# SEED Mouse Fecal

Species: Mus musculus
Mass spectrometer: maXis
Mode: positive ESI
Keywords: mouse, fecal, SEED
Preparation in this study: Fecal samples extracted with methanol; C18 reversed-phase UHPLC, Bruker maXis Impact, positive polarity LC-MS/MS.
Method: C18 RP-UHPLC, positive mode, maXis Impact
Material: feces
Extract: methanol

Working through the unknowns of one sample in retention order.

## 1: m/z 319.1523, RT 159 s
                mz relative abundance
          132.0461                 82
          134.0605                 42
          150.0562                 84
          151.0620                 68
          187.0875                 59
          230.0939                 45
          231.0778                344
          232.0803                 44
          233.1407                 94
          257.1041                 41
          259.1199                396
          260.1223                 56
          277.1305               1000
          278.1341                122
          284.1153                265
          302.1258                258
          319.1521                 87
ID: Best ion formula, uncertain: C14H19N6O3+. A better scan would help confirm this.
Fragment ions: 319.1521 C14H19N6O3+ precursor | 302.1258 C14H16N5O3+ (NH3 lost) | 284.1153 C14H14N5O2+ (H2O + NH3 lost) | 277.1305 C13H17N4O3+ (CH2N2 lost) | 259.1199 C13H15N4O2+ (CH4N2O lost) | 257.1041 C13H13N4O2+ (CH6N2O lost) | 233.1407 C12H17N4O+ (C2H2N2O2 lost) | 231.0778 C12H11N2O3+ (C2H8N4 lost) | 230.0939 C12H12N3O2+ (C2H7N3O lost) | 187.0875 C11H11N2O+ (C3H8N4O2 lost) | 151.0620 C6H7N4O+ (C8H12N2O2 lost) | 150.0562 C8H8NO2+ (C6H11N5O lost) | 134.0605 C8H8NO+ (C6H11N5O2 lost) | 132.0461 C8H6NO+ (C6H13N5O2 lost)

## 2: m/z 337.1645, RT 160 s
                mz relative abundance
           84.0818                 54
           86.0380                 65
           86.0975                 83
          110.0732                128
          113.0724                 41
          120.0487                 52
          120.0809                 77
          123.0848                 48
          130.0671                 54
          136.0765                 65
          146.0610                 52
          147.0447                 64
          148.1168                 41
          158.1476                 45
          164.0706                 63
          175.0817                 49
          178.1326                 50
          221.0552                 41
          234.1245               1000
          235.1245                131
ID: Low-mass fragments fit 130.0671 C9H8N+, 120.0809 C8H10N+, 86.0975 C5H12N+, 84.0818 C5H10N+. No formula scored well. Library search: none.

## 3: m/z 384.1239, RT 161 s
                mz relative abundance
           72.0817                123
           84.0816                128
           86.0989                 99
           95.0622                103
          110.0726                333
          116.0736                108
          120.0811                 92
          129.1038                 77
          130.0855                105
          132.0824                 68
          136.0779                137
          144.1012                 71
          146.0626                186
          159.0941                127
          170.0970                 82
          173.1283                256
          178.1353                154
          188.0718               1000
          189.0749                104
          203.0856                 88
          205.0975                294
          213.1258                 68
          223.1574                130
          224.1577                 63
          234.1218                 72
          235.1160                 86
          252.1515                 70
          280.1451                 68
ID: Best ion formula, uncertain: C16H22N3O6S+.
Fragment ions: 223.1574 C13H21NO2+• | 213.1258 C10H17N2O3+ (C6H5NO3S lost) | 203.0856 C8H15N2O2S+ (C8H7NO4 lost) | 188.0718 C11H10NO2+ (C5H12N2O4S lost) | 178.1353 C10H16N3+ | 170.0970 C12H12N+ | 132.0824 C9H10N+ | 129.1038 C6H13N2O+ | 120.0811 C8H10N+ | 110.0726 C5H8N3+ | 84.0816 C5H10N+ | 72.0817 C4H10N+

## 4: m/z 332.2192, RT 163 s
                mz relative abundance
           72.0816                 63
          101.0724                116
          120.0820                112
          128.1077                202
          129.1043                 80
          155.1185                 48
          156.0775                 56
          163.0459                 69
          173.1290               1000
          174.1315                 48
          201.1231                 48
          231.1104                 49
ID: Ion C15H30N3O5+, likely [M+H]+ of C15H29N3O5; structure open.
Fragment ions: 173.1290 C8H17N2O2+ (C7H13NO3 lost) | 156.0775 C6H10N3O2+ (C9H20O3 lost) | 155.1185 C8H15N2O+ (C7H15NO4 lost) | 128.1077 C7H14NO+ | 120.0820 C8H10N+ | 101.0724 C4H9N2O+ | 72.0816 C4H10N+
Structure candidates for C15H29N3O5 [M+H]+, most likely first: 0.19 Thr-Val-Ile, CCC(C)C(NC(=O)C(NC(=O)C(N)C(C)O)C(C)C)C(=O)O | 0.17 Thr-Val-Leu, CC(C)CC(NC(=O)C(NC(=O)C(N)C(C)O)C(C)C)C(=O)O | 0.64 none of these

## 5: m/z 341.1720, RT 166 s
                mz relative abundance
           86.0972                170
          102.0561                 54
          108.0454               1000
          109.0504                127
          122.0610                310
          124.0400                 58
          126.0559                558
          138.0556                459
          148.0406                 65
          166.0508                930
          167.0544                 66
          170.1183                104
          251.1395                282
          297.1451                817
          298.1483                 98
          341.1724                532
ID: Best ion formula, uncertain: C16H25N2O6+. Possibly formed in the source.
Fragment ions: 341.1724 C16H25N2O6+ precursor | 170.1183 C9H16NO2+ (C7H9NO4 lost) | 166.0508 C8H8NO3+ (C8H17NO3 lost) | 148.0406 C8H6NO2+ (C8H19NO4 lost) | 138.0556 C7H8NO2+ | 126.0559 C6H8NO2+ | 124.0400 C6H6NO2+ | 122.0610 C7H8NO+ | 108.0454 C6H6NO+ | 102.0561 C4H8NO2+ | 86.0972 C5H12N+

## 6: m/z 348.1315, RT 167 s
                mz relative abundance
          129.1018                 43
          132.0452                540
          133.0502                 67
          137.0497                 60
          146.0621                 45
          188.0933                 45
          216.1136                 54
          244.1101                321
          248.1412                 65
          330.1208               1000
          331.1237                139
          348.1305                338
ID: Neutral losses: H2O to 330.1208. No formula scored well. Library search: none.

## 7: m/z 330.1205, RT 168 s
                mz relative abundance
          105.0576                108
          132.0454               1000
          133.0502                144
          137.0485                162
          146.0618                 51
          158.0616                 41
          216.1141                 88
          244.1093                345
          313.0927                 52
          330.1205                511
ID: Ion C15H16N5O4+, likely [M+H]+ of C15H15N5O4; structure open. A better scan would help confirm this.
Fragment ions: 330.1205 C15H16N5O4+ precursor | 244.1093 C13H14N3O2+ (C2H2N2O2 lost) | 216.1141 C12H14N3O+ (C3H2N2O3 lost) | 158.0616 C10H8NO+ (C5H8N4O3 lost) | 146.0618 C9H8NO+ (C6H8N4O3 lost) | 137.0485 C7H7NO2+• | 132.0454 C8H6NO+ (C7H10N4O3 lost) | 105.0576 C7H7N+•

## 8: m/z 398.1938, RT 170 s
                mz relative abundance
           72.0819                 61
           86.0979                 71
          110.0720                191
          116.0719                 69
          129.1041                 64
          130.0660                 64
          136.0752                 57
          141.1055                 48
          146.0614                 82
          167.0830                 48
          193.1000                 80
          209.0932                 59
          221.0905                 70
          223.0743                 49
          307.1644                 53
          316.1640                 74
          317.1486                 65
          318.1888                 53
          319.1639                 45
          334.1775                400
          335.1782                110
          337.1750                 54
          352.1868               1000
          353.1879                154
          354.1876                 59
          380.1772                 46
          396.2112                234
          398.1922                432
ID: Neutral losses: CH2O2 + H2O to 334.1775. Low-mass fragments fit 130.0660 C9H8N+, 129.1041 C6H13N2O+, 116.0719 C5H10NO2+, 110.0720 C5H8N3+, 86.0979 C5H12N+, 72.0819 C4H10N+. No formula scored well. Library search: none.

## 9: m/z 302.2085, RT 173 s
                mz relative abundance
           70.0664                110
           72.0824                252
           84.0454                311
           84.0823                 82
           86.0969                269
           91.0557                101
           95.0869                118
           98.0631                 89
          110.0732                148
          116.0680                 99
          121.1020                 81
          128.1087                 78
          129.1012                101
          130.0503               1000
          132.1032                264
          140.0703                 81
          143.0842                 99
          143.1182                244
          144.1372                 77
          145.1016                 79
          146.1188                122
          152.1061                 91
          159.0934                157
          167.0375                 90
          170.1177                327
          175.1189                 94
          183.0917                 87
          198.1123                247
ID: Ion C14H28N3O4+, likely [M+H]+ of C14H27N3O4; structure open. A better scan would help confirm this.
Fragment ions: 159.0934 C10H11N2+ (C4H17NO4 lost) | 146.1188 C7H16NO2+ (C7H12N2O2 lost) | 145.1016 C11H13+ (C3H15N3O4 lost) | 143.1182 C7H15N2O+ (C7H13NO3 lost) | 132.1032 C6H14NO2+ (C8H14N2O2 lost) | 130.0503 C5H8NO3+ (C9H20N2O lost) | 128.1087 C7H14NO+ (C7H14N2O3 lost) | 121.1020 C9H13+ (C5H15N3O4 lost) | 95.0869 C7H11+ | 91.0557 C7H7+ | 86.0969 C5H12N+ | 84.0823 C5H10N+ | 84.0454 C4H6NO+ | 72.0824 C4H10N+ | 70.0664 C4H8N+
Structure candidates for C14H27N3O4 [M+H]+, most likely first: 0.11 Ala-Leu-Val, CC(C)CC(NC(=O)C(C)N)C(=O)NC(C(=O)O)C(C)C | 0.10 Ala-Ile-Val, CCC(C)C(NC(=O)C(C)N)C(=O)NC(C(=O)O)C(C)C | 0.03 Leu-Ala-Val, CC(C)CC(N)C(=O)NC(C)C(=O)NC(C(=O)O)C(C)C | 0.76 none of these

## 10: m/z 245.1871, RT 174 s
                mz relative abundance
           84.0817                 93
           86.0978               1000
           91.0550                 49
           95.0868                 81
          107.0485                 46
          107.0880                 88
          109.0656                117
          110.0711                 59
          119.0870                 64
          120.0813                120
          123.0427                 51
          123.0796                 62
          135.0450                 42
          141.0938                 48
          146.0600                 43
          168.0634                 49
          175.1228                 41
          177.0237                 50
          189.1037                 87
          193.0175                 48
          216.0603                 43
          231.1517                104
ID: Ion C12H25N2O3+, likely [M+H]+ of C12H24N2O3; structure open.
Fragment ions: 120.0813 C8H10N+ (C4H15NO3 lost) | 119.0870 C9H11+ (C3H14N2O3 lost) | 109.0656 C7H9O+ (C5H16N2O2 lost) | 95.0868 C7H11+ (C5H14N2O3 lost) | 91.0550 C7H7+ (C5H18N2O3 lost) | 86.0978 C5H12N+ (C7H13NO3 lost) | 84.0817 C5H10N+ (C7H15NO3 lost)

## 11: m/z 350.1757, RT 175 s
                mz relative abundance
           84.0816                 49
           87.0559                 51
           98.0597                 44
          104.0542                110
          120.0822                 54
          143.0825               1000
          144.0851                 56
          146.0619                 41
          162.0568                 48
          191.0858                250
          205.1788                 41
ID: Tentatively Ser-Met-Leu, CSCCC(NC(=O)C(N)CO)C(=O)NC(CC(C)C)C(=O)O or a related isomer (C14H27N3O5S, [M+H]+).
Fragment ions: 191.0858 C7H15N2O2S+ (C7H13NO3 lost) | 162.0568 C9H8NO2+ (C5H20N2O3S lost) | 146.0619 C9H8NO+ | 143.0825 C6H11N2O2+ | 120.0822 C8H10N+ | 104.0542 C4H10NS+ | 87.0559 C3H7N2O+ | 84.0816 C5H10N+
Structure candidates for C14H27N3O5S [M+H]+, most likely first: 0.10 Ser-Met-Leu, CSCCC(NC(=O)C(N)CO)C(=O)NC(CC(C)C)C(=O)O | 0.05 Ser-Met-Ile, CCC(C)C(NC(=O)C(CCSC)NC(=O)C(N)CO)C(=O)O | 0.85 none of these

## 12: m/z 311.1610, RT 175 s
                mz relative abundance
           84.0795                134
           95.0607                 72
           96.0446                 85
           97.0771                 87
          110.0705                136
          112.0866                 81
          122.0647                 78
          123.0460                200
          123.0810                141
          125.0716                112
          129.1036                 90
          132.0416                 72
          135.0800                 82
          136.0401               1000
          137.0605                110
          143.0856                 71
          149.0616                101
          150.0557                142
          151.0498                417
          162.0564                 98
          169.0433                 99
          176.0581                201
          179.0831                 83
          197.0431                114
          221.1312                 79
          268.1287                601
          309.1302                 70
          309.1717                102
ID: Low-mass fragments fit 129.1036 C6H13N2O+, 123.0460 C7H7O2+, 97.0771 C5H9N2+, 95.0607 C5H7N2+. No formula scored well. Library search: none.

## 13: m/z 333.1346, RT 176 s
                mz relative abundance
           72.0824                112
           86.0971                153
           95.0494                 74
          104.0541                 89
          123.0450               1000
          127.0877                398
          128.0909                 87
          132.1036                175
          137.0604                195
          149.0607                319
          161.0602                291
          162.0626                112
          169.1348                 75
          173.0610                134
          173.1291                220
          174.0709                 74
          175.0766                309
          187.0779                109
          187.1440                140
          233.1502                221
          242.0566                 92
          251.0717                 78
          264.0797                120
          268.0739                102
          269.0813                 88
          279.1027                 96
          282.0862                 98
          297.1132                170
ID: Neutral losses: 2 H2O to 297.1132, C6H10O4 to 187.0779. Low-mass fragments fit 132.1036 C6H14NO2+, 127.0877 C6H11N2O+, 86.0971 C5H12N+. No formula scored well. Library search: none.

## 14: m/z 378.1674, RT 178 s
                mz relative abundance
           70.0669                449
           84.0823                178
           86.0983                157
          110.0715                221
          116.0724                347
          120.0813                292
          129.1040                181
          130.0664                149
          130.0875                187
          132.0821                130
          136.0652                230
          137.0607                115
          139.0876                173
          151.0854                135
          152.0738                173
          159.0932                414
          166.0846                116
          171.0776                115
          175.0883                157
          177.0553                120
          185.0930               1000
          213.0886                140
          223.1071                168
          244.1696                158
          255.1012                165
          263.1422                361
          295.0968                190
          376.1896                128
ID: Best ion formula, uncertain: C18H24N3O6+.
Fragment ions: 295.0968 C16H13N3O3+• | 263.1422 C14H19N2O3+ (C4H5NO3 lost) | 255.1012 C14H13N3O2+• | 213.0886 C9H13N2O4+ (C9H11NO2 lost) | 185.0930 C8H13N2O3+ (C10H11NO3 lost) | 177.0553 C10H9O3+ | 175.0883 C10H11N2O+ | 171.0776 C7H11N2O3+ | 159.0932 C10H11N2+ | 139.0876 C7H11N2O+ | 137.0607 C8H9O2+ | 136.0652 C7H8N2O+• | 132.0821 C9H10N+ | 130.0875 C6H12NO2+ | 130.0664 C9H8N+ | 129.1040 C6H13N2O+ | 120.0813 C8H10N+ | 116.0724 C5H10NO2+ | 110.0715 C5H8N3+ | 84.0823 C5H10N+
Structure candidates for C18H23N3O6 [M+H]+, most likely first: 0.30 Pro-Asp-Phe, O=C(O)CC(NC(=O)C1CCCN1)C(=O)NC(Cc1ccccc1)C(=O)O | 0.07 Asp-Pro-Phe, NC(CC(=O)O)C(=O)N1CCCC1C(=O)NC(Cc1ccccc1)C(=O)O | 0.63 none of these

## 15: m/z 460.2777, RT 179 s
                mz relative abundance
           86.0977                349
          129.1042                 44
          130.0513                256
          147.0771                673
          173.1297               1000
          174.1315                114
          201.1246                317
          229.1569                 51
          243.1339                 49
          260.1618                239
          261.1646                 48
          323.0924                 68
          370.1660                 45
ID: Ion C20H38N5O7+, likely [M+H]+ of C20H37N5O7; structure open.
Fragment ions: 260.1618 C11H22N3O4+ | 229.1569 C11H21N2O3+ | 201.1246 C9H17N2O3+ | 173.1297 C8H17N2O2+ | 147.0771 C5H11N2O3+ | 130.0513 C5H8NO3+ | 129.1042 C6H13N2O+ | 86.0977 C5H12N+

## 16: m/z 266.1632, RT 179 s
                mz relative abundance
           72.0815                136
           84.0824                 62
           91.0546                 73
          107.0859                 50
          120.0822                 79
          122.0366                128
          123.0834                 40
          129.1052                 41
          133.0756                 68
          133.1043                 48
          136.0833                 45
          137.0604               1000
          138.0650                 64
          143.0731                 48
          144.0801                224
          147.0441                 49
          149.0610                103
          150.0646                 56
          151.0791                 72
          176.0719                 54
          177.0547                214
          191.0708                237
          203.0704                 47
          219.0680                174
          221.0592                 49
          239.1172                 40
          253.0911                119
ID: Low-mass fragments fit 120.0822 C8H10N+, 107.0859 C8H11+, 91.0546 C7H7+, 72.0815 C4H10N+. No formula scored well. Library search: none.

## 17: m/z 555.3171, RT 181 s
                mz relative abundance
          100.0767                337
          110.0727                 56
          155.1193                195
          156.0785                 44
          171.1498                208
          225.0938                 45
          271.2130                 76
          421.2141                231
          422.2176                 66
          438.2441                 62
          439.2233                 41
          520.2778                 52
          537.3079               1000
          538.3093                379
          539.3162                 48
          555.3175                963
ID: Neutral losses: H2O to 537.3079. Low-mass fragments fit 155.1193 C8H15N2O+, 100.0767 C5H10NO+. No formula scored well. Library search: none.

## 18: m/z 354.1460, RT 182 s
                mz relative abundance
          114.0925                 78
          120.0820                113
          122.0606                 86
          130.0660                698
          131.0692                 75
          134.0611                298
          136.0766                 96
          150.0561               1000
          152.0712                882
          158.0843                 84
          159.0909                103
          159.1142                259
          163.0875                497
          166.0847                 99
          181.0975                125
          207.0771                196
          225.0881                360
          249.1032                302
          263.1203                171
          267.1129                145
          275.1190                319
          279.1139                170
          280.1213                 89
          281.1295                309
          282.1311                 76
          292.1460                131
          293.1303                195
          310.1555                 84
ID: Ion C19H20N3O4+, likely [M+H]+ of C19H19N3O4; structure open.
Fragment ions: 293.1303 C18H17N2O2+ (CH3NO2 lost) | 292.1460 C18H18N3O+ (CH2O3 lost) | 281.1295 C17H17N2O2+ (C2H3NO2 lost) | 279.1139 C17H15N2O2+ (C2H5NO2 lost) | 275.1190 C18H15N2O+ (CH5NO3 lost) | 263.1203 C17H15N2O+ (C2H5NO3 lost) | 249.1032 C16H13N2O+ (C3H7NO3 lost) | 225.0881 C10H13N2O4+ (C9H7N lost) | 207.0771 C10H11N2O3+ (C9H9NO lost) | 163.0875 C9H11N2O+ (C10H9NO3 lost) | 152.0712 C8H10NO2+ | 150.0561 C8H8NO2+ | 136.0766 C8H10NO+ | 134.0611 C8H8NO+ | 130.0660 C9H8N+ | 122.0606 C7H8NO+ | 120.0820 C8H10N+ | 114.0925 C6H12NO+
Structure candidates for C19H19N3O4 [M+H]+, most likely first: 0.46 Cc1ncc(CO)c(C2NC(C(=O)O)Cc3c2[nH]c2ccccc32)c1O | 0.09 Cc1ncc(CO)c(C=NC(Cc2c[nH]c3ccccc23)C(=O)O)c1O | 0.03 O=C(O)C1=CC(=CC=NC(Cc2c[nH]c3ccccc23)C(=O)O)CCN1 | 0.42 none of these

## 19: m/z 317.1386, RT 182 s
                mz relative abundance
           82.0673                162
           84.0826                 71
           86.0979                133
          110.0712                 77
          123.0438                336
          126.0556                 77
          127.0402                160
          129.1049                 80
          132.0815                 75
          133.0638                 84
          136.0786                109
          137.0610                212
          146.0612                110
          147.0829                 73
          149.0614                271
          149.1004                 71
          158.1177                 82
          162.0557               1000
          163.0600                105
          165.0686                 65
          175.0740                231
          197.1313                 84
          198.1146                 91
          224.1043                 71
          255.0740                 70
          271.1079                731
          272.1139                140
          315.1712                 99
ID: Low-mass fragments fit 132.0815 C9H10N+, 127.0402 C6H7O3+, 86.0979 C5H12N+. No formula scored well. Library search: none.
